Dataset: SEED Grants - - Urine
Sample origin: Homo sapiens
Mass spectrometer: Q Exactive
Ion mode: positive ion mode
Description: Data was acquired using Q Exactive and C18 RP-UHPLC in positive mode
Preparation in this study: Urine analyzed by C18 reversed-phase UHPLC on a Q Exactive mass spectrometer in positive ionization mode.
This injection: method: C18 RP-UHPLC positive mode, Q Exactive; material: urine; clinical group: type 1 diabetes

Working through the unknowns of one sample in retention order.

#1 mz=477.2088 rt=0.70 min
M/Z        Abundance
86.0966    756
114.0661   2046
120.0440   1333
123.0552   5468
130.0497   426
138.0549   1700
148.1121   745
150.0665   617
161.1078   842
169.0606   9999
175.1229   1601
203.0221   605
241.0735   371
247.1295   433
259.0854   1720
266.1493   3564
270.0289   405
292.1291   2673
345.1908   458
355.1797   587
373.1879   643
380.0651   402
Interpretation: By mass alone: 169.0606 C7H9N2O3+, 161.1078 C10H13N2+, 148.1121 C10H14N+, 138.0549 C7H8NO2+, 123.0552 C6H7N2O+, 114.0661 C4H8N3O+, 86.0966 C5H12N+. Tentative formulas, best first: C21H29N6O7+ 0.09.

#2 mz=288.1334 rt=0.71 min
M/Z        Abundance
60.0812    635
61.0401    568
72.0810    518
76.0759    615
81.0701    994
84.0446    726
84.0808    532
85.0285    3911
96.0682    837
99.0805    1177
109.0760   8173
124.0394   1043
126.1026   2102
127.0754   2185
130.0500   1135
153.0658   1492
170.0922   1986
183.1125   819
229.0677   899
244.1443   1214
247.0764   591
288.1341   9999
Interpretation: Mass differences fit CO2 to 244.1443. Tentative formulas, best first: C15H18N3O3+ 0.82. If right, neutral C15H17N3O3, [M+H]+. Assuming C15H18N3O3+: assigned ions: 244.1443 C14H18N3O+, 183.1125 C9H15N2O2+, 170.0922 C7H12N3O2+, 153.0658 C7H9N2O2+, 130.0500 C5H8NO3+, 127.0754 C7H11O2+, 126.1026 C6H12N3+, 124.0394 C6H6NO2+, 109.0760 C6H9N2+, 99.0805 C6H11O+, 85.0285 C4H5O2+, 84.0808 C5H10N+, 84.0446 C4H6NO+, 81.0701 C6H9+, 76.0759 C3H10NO+, 72.0810 C4H10N+, 60.0812 C3H10N+.

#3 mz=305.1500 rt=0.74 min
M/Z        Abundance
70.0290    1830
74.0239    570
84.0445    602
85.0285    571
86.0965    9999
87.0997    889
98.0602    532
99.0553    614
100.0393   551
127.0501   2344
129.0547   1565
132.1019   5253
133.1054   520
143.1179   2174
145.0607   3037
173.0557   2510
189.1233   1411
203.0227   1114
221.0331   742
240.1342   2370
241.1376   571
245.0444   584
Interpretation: By mass alone: 173.0557 C6H9N2O4+, 145.0607 C5H9N2O3+, 143.1179 C7H15N2O+, 132.1019 C6H14NO2+, 129.0547 C6H9O3+, 127.0501 C5H7N2O2+, 100.0393 C4H6NO2+, 99.0553 C4H7N2O+, 98.0602 C5H8NO+, 86.0965 C5H12N+, 85.0285 C4H5O2+, 84.0445 C4H6NO+, 74.0239 C2H4NO2+, 70.0290 C3H4NO+. Tentative formulas, best first: C16H21N2O4+ 0.11.

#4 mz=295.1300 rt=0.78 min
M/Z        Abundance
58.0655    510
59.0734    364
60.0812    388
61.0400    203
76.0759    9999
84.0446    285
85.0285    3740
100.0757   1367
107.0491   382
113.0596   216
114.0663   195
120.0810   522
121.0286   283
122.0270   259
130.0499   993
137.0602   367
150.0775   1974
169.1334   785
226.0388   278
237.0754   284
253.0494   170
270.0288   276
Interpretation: By mass alone: 169.1334 C9H17N2O+, 150.0775 C6H8N5+, 130.0499 C5H8NO3+, 120.0810 C8H10N+, 100.0757 C5H10NO+, 85.0285 C4H5O2+, 76.0759 C3H10NO+, 58.0655 C3H8N+.

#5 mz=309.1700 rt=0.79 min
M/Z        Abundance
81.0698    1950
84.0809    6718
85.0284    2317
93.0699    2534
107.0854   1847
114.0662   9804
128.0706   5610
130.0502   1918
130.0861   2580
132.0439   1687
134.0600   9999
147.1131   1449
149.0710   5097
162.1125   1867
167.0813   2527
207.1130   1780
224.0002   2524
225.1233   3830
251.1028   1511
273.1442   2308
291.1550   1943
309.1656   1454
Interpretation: By mass alone: 162.1125 C7H16NO3+, 147.1131 C6H15N2O2+, 130.0861 C6H12NO2+, 130.0502 C5H8NO3+, 128.0706 C6H10NO2+, 114.0662 C4H8N3O+, 107.0854 C8H11+, 93.0699 C7H9+, 85.0284 C4H5O2+, 84.0809 C5H10N+, 81.0698 C6H9+.

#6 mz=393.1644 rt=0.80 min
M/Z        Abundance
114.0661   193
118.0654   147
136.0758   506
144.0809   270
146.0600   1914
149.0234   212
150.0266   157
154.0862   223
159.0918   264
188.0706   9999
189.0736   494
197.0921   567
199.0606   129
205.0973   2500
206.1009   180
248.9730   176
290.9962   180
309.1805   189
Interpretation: By mass alone: 136.0758 C8H10NO+. Tentative formulas, best first: C19H25N2O7+ 0.15.

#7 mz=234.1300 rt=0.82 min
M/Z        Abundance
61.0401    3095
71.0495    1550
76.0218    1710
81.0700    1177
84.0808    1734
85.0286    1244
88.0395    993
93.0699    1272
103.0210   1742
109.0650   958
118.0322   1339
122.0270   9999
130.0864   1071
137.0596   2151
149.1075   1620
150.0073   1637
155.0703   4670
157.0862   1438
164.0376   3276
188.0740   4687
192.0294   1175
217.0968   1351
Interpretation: By mass alone: 93.0699 C7H9+, 84.0808 C5H10N+, 81.0700 C6H9+.

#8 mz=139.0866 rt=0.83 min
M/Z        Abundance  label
56.9653    494
61.0401    480
70.0654    653        C4H8N+ (loss of C3H3NO)
80.0496    363        C5H6N+ (loss of C2H5NO)
83.0493    505        C5H7O+ (loss of C2H4N2)
93.0699    531
94.0652    482        C6H8N+ (loss of CH3NO)
95.0490    343        C6H7O+ (loss of CH4N2)
96.0682    715
97.0761    535        C5H9N2+ (loss of C2H2O)
98.0237    1365
98.0601    331        C5H8NO+ (loss of C2H3N)
110.0601   467        C6H8NO+ (loss of CH3N)
111.0555   614        C5H7N2O+ (loss of C2H4)
111.0917   611        C6H11N2+ (loss of CO)
112.0393   1730
116.9971   410
121.0396   1886
121.0760   1262       C7H9N2+ (loss of H2O)
122.0600   1535       C7H8NO+ (loss of NH3)
135.0076   674
139.0865   9999       C7H11N2O+ (precursor)
Interpretation: Ion C7H11N2O+, likely [M+H]+ of C7H10N2O; structure open. Confidence 0.84.
Candidates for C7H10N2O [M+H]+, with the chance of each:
  Pyracrimycin A, NC(=O)C=CC1=NCCC1: 0.19
  3-amino-5,6,7,7a-tetrahydro-1H-pyrrolizin-1-one, NC1=CC(=O)C2CCCN12: 0.09
  1,2,3,3a,4,6-hexahydroindazol-5-one, O=C1CC=C2NNCC2C1: 0.05
  none of these: 0.67

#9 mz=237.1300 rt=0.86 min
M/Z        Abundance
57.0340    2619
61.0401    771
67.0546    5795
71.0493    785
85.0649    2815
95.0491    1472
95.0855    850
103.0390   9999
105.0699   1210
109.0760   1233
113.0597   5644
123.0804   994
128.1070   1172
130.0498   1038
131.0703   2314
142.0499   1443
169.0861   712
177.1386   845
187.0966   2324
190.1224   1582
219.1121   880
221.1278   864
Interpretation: By mass alone: 123.0804 C8H11O+, 105.0699 C8H9+, 95.0855 C7H11+, 95.0491 C6H7O+, 85.0649 C5H9O+, 71.0493 C4H7O+, 67.0546 C5H7+, 57.0340 C3H5O+.

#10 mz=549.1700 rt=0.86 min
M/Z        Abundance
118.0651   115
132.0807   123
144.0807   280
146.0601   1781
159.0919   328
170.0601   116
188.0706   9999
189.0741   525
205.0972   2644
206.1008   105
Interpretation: No annotation.

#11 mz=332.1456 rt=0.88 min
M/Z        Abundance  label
72.0811    5366       C4H10N+
90.0550    1560       C3H8NO2+
97.0760    1877       C5H9N2+
109.0762   1221       C6H9N2+
118.0863   760        C5H12NO2+
124.0868   987        C6H10N3+
126.1030   735        C6H12N3+
141.0116   3525
141.1023   850        C7H13N2O+
149.0599   1273       C9H9O2+
150.1027   734        C8H12N3+
156.1021   1076       C8H14NO2+
167.0816   4565       C8H11N2O2+
169.0067   5346
187.1078   9999       C8H15N2O3+
194.0925   2352       C9H12N3O2+
201.0328   3664
215.1031   1636       C9H15N2O4+
245.0330   954
270.1444   1073       C12H20N3O4+ (loss of CH2O3)
273.0158   947
332.1444   3818       C13H22N3O7+ (precursor)
Interpretation: Ion formula probably C13H22N3O7+. The call may need more than this one scan. Confidence 0.74.

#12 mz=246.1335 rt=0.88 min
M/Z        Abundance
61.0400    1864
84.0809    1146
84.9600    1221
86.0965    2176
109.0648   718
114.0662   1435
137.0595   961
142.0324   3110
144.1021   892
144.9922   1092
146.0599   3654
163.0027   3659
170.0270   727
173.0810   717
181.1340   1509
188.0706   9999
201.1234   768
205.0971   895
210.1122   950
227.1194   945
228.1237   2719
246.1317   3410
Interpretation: Mass differences fit H2O to 228.1237, C6H10O5 to 84.0809. By mass alone: 173.0810 C8H13O4+, 144.1021 C7H14NO2+, 114.0662 C4H8N3O+, 109.0648 C7H9O+, 86.0965 C5H12N+, 84.0809 C5H10N+.

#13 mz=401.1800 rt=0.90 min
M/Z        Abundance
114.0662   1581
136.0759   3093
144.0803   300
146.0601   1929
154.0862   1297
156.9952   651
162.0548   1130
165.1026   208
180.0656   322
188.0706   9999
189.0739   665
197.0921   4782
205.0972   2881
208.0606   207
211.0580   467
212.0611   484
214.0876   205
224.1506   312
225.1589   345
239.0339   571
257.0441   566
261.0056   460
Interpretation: By mass alone: 154.0862 C8H12NO2+, 136.0759 C8H10NO+, 114.0662 C4H8N3O+.

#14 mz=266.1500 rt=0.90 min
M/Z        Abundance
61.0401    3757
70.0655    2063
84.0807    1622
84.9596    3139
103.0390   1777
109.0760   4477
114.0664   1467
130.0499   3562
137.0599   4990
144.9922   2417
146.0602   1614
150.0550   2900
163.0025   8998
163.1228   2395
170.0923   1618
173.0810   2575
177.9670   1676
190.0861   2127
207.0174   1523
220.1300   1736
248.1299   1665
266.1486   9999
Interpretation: By mass alone: 170.0923 C7H12N3O2+, 163.1228 C10H15N2+, 137.0599 C8H9O2+, 130.0499 C5H8NO3+, 114.0664 C4H8N3O+, 109.0760 C6H9N2+, 103.0390 C4H7O3+, 84.0807 C5H10N+, 70.0655 C4H8N+.

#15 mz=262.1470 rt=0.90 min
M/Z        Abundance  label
61.0400    283
84.0445    3706       C4H6NO+
84.0809    417        C5H10N+
85.0284    149
85.0479    252
86.0602    260
86.0965    9999       C5H12N+
87.0998    742
102.0550   249
130.0500   1400       C5H8NO3+
130.0865   202
132.1019   6000       C6H14NO2+
133.1056   712
142.0499   240
169.0860   188
170.1176   179
198.1124   1405       C10H16NO3+ (loss of C2H8S)
199.1161   250
202.1440   370
217.0975   356
244.1178   983
245.1215   216
Interpretation: Ion formula probably C12H24NO3S+. The call may need more than this one scan. Confidence 0.67.
